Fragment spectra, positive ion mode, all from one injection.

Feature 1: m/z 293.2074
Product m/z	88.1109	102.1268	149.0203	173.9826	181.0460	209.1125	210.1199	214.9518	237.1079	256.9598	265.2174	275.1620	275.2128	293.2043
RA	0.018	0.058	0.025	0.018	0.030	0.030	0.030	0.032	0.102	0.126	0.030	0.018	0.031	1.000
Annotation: Low-mass fragments fit 102.1268 C6H16N+, 88.1109 C5H14N+. Formula: undetermined. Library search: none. RT 0.2 min.

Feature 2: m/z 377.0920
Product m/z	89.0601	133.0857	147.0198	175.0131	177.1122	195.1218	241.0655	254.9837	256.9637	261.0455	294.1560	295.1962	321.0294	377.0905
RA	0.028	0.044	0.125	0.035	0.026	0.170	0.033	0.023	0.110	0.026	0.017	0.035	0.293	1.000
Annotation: Likely iron adduct ion: FeC17H23NO5+. This scan alone may not settle the call. Estimated probability 0.68. RT 2.2 min.

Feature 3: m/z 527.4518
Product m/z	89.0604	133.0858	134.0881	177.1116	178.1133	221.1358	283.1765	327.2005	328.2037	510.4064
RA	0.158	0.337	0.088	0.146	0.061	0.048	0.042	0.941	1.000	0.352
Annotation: Low-mass fragments fit 133.0858 C6H13O3+, 89.0604 C4H9O2+. Formula: undetermined. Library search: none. RT 2.0 min.

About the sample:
Sample origin: Mus musculus
Treatment: high-fat diet, diet reversed to control
Time: 24 weeks of age
Material: sciatic nerve
Strain: C57BL/6
Title: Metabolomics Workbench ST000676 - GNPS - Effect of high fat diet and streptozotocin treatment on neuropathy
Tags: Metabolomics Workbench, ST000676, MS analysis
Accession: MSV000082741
